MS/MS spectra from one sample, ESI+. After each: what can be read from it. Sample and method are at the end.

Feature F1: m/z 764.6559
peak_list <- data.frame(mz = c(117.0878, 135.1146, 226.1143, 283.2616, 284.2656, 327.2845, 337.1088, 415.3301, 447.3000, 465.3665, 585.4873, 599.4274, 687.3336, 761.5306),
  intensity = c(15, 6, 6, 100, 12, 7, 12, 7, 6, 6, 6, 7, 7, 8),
  assignment = c(NA, NA, NA, "C18H35O2+", NA, NA, NA, NA, NA, NA, NA, NA, NA, NA))
What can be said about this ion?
Tentative composition C43H90NO9+. This scan alone may not settle the call. Confidence 0.70. Retention 601 s.
Possible structures for C43H86O9 [M+NH4]+ (probability): 0.34 CCCCCCCCCCCCCCCC(=O)OCCOCCOCCOCCOCCOCCOCCOCCCCCCCCCCCCC | 0.66 other

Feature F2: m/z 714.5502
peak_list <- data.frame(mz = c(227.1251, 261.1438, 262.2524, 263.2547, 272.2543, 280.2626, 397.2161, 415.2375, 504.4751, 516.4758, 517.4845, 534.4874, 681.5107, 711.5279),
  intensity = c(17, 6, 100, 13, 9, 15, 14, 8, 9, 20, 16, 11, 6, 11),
  assignment = c(NA, NA, "C18H32N+", NA, NA, "C18H34NO+", NA, NA, "C33H62NO2+", "C34H62NO2+", "C34H63NO2+•", "C34H64NO3+", NA, NA))
What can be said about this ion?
Tentatively the lipid HexCer 34:2;O3 (C40H75NO9, [M+H]+). Confidence 0.60. Retention 603 s.

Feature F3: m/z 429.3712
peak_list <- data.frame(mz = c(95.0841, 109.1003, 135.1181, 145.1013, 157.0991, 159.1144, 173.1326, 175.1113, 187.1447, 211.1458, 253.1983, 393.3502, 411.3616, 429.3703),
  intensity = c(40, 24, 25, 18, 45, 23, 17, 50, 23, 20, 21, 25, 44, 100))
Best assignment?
Ion formula C29H49O2+; adduct and structure open. Retention 604 s.

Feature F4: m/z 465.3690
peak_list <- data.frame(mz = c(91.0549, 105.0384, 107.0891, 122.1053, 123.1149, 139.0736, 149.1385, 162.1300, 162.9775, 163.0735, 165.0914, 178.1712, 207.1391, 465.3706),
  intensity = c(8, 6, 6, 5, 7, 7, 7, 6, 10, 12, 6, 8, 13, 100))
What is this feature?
Ion formula C30H50NaO2+; adduct and structure open. Another ion of the same compound would help confirm this. Retention 604 s.

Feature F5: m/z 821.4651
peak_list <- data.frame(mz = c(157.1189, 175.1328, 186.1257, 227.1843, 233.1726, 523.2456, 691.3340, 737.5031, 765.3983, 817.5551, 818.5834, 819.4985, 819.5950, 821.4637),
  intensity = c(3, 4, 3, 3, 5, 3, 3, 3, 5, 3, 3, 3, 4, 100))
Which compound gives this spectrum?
Tentative composition C42H70NaO14+. This scan alone may not settle the call. Retention 604 s.

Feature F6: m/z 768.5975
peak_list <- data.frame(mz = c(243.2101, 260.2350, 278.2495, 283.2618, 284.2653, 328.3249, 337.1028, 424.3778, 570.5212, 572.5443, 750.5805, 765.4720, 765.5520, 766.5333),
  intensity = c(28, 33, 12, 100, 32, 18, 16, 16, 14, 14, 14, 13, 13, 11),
  assignment = c("C18H27+", NA, NA, "C18H35O2+", NA, NA, NA, "C26H50NO3+", "C38H68NO2+", NA, NA, NA, NA, NA))
Best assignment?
Tentatively the lipid HexCer 38:3;O3 (C44H81NO9, [M+H]+). This scan alone may not settle the call. Confidence 0.68. Retention 606 s.

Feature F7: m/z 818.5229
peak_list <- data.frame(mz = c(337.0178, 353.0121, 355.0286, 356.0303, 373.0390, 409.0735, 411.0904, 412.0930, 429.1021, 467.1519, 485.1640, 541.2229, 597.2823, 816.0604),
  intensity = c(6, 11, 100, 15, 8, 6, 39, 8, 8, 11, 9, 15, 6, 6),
  assignment = c("C14H9O10+", "C14H9O11+", "C14H11O11+", NA, "C14H13O12+", "C18H17O11+", "C18H19O11+", NA, "C18H21O12+", NA, NA, NA, NA, NA))
Best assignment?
Tentative composition C42H76NO14+. Another ion of the same compound would help confirm this. Confidence 0.83. Retention 607 s.

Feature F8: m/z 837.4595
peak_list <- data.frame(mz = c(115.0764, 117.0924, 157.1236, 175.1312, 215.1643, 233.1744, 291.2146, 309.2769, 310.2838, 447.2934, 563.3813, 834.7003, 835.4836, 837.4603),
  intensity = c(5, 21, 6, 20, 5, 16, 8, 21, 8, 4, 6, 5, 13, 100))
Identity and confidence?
Formula: undetermined. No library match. Retention 610 s.

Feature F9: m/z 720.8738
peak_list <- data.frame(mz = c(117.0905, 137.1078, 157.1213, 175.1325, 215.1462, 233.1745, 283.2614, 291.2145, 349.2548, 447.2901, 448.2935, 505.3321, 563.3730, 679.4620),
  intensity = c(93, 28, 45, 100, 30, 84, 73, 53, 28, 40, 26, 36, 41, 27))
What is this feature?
Small ions: 137.1078 C8H13N2+. Formula: undetermined. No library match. Retention 610 s.

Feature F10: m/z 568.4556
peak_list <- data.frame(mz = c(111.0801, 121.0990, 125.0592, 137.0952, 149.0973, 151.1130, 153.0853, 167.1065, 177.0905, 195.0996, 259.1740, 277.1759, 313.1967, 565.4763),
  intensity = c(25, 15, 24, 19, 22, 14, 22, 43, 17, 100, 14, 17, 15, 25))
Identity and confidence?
Tentative composition C33H62NO6+. This scan alone may not settle the call. Some main peaks are unassigned, so the spectrum may be mixed. Retention 610 s.

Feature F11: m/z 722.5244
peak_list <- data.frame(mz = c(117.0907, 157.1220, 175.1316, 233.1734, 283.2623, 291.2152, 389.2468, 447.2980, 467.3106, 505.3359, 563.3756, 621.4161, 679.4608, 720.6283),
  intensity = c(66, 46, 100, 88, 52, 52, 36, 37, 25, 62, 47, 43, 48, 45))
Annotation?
Small ions: 157.1220 C9H17O2+, 117.0907 C6H13O2+. Formula: undetermined. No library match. Retention 611 s.

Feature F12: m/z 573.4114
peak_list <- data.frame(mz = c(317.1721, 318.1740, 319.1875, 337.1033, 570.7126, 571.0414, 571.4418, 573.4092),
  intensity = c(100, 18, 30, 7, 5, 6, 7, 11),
  assignment = c("C17H26NaO4+", NA, "C17H28NaO4+", NA, NA, NA, NA, "precursor"))
Annotation?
Likely formula C33H58O6 ([M+Na]+, ion C33H58NaO6+). Confidence 0.74. Retention 611 s.

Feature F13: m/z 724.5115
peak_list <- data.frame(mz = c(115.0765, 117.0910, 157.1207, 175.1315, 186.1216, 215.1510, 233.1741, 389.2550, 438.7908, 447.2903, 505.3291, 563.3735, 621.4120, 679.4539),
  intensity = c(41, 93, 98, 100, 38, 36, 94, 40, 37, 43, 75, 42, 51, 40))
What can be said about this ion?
Precursor loses C2H7N to 679.4539. Small ions: 117.0910 C6H13O2+. Formula: undetermined. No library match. Retention 612 s.

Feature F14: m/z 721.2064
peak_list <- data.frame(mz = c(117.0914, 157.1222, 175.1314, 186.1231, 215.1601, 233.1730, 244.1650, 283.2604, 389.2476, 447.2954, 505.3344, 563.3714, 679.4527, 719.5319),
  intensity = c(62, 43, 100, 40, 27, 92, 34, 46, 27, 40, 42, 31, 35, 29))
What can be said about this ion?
Small ions: 157.1222 C9H17O2+, 117.0914 C6H13O2+. Formula: undetermined. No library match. Retention 612 s.

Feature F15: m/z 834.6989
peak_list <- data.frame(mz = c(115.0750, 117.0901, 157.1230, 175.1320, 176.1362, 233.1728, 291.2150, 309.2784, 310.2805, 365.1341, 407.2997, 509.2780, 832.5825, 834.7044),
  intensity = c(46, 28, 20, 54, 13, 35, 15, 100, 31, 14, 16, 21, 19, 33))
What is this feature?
Small ions: 115.0750 C6H11O2+. Formula: undetermined. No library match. Retention 616 s.

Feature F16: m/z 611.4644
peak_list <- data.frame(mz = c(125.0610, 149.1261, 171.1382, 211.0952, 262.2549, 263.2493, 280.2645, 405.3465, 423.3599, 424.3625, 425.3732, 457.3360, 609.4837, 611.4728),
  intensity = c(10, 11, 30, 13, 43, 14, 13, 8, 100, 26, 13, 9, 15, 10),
  assignment = c(NA, NA, "C10H19O2+", "C11H15O4+", NA, NA, NA, NA, "C30H47O+", NA, NA, NA, NA, NA))
Best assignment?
Tentative composition C39H63O5+. This scan alone may not settle the call. Confidence 0.80. Retention 617 s.

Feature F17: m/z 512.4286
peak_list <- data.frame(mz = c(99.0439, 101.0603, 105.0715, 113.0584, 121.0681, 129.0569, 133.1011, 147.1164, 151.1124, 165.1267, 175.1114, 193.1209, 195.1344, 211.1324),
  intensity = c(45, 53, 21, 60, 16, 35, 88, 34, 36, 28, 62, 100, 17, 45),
  assignment = c("C5H7O2+", "C5H9O2+", NA, "C6H9O2+", NA, NA, "C10H13+", "C11H15+", NA, "C11H17O+", "C12H15O+", "C12H17O2+", NA, "C12H19O3+"))
What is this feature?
Tentative composition C30H58NO5+. Confidence 0.61. Retention 618 s.

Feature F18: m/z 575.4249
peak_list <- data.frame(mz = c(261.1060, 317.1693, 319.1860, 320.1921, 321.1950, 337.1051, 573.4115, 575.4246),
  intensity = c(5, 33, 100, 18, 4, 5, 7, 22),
  assignment = c(NA, NA, "C17H28NaO4+", NA, NA, NA, NA, "precursor"))
Which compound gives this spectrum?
Tentative composition C33H60NaO6+. This scan alone may not settle the call. Confidence 0.75. Retention 618 s.

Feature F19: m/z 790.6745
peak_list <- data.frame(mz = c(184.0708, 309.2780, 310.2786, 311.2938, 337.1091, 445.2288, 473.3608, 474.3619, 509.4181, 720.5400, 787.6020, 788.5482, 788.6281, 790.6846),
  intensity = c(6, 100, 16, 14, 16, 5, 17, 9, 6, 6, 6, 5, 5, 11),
  assignment = c(NA, "C20H37O2+", NA, "C20H39O2+", NA, NA, NA, NA, NA, NA, NA, NA, NA, NA))
Which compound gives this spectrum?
Likely formula C45H88O9 ([M+NH4]+, ion C45H92NO9+). This scan alone may not settle the call. Confidence 0.74. Retention 620 s.
Possible structures for C45H88O9 [M+NH4]+ (probability): 0.15 CCCCCCCCC=CCCCCCCCC(=O)OCCOCCOCCOCCOCCOCCOCCOCCCCCCCCCCCCC (in silico) | 0.85 other

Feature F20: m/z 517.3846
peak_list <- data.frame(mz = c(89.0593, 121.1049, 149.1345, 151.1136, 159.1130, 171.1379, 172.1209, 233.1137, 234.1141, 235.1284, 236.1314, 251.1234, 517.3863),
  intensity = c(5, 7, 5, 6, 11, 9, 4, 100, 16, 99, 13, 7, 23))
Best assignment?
Tentative composition C30H54NaO5+. Another ion of the same compound would help confirm this. Retention 621 s.

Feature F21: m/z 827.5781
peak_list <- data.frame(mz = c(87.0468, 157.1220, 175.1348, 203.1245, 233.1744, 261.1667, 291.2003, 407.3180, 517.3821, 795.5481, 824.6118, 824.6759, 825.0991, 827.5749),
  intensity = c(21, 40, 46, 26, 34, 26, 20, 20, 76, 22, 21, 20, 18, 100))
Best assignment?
Small ions: 157.1220 C9H17O2+. Formula: undetermined. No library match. Retention 621 s.

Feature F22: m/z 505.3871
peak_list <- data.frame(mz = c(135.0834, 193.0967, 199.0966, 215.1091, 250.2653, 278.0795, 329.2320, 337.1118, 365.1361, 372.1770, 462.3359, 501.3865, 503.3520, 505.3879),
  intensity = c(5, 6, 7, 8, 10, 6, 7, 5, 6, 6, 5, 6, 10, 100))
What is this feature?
Tentative composition C31H53O5+. This scan alone may not settle the call. Retention 624 s.

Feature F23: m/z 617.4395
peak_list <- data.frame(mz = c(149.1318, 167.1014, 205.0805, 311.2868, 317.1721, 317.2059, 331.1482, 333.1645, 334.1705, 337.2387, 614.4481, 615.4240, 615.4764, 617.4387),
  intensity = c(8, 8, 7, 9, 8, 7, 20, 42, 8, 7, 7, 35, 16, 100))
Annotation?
Small ions: 149.1318 C11H17+. Formula: undetermined. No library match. Retention 624 s.

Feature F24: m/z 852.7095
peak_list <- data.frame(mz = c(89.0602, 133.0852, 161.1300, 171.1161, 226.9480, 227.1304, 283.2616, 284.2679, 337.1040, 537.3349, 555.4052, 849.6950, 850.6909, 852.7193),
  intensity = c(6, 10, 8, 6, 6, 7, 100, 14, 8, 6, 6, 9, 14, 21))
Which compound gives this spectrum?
Small ions: 171.1161 C13H15+, 89.0602 C4H9O2+. Formula: undetermined. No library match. Retention 624 s.

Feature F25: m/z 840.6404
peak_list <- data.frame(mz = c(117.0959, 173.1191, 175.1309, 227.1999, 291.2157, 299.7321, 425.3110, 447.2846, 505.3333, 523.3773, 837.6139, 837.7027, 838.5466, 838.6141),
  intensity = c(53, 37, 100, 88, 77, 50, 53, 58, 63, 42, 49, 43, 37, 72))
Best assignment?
Tentative composition C44H90NO13+. This scan alone may not settle the call. Retention 625 s.

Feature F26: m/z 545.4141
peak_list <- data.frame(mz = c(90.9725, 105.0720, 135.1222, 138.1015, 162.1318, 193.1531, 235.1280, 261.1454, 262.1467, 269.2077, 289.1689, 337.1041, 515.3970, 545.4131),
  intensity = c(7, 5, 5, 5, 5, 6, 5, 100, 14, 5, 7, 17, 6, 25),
  assignment = c(NA, NA, NA, NA, NA, NA, NA, "C14H22NaO3+", NA, "C14H30NaO3+", NA, NA, NA, "precursor"))
What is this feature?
Likely formula C32H58O5 ([M+Na]+, ion C32H58NaO5+). This scan alone may not settle the call. Confidence 0.78. Retention 626 s.

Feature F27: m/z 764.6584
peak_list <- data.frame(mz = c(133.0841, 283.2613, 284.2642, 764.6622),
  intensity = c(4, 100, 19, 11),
  assignment = c(NA, "C18H35O2+", NA, "precursor"))
What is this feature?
[M+NH4]+ of C43H86O9; a weak lead is CCCCCCCCCCCCCCCC(=O)OCCOCCOCCOCCOCCOCCOCCOCCCCCCCCCCCCC or something close to it. Confidence 0.51. Retention 627 s.
Possible structures for C43H86O9 [M+NH4]+ (probability): 0.51 CCCCCCCCCCCCCCCC(=O)OCCOCCOCCOCCOCCOCCOCCOCCCCCCCCCCCCC | 0.49 other

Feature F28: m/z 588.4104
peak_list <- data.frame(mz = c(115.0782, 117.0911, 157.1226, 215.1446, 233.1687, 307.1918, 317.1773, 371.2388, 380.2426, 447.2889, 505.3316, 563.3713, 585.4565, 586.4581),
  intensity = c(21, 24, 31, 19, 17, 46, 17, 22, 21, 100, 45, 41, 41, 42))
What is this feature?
Small ions: 157.1226 C9H17O2+, 117.0911 C6H13O2+. Formula: undetermined. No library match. Retention 631 s.

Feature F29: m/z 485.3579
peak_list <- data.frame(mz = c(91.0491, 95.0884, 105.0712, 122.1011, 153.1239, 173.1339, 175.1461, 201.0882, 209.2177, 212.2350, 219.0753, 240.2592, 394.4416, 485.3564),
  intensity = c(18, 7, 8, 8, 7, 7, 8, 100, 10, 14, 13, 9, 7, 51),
  assignment = c(NA, NA, NA, NA, "C8H18NaO+", NA, NA, "C11H14NaO2+", NA, NA, NA, NA, NA, "precursor"))
Which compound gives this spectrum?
Likely formula C29H50O4 ([M+Na]+, ion C29H50NaO4+). Another ion of the same compound would help confirm this. Confidence 0.88. Retention 632 s.

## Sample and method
Sample origin: Homo sapiens
MS platform: maXis
Study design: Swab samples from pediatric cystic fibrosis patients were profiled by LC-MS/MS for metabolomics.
Clinical group: pediatric cystic fibrosis
Method: maXis LC-MS/MS
Dataset: Pediatric CF samples
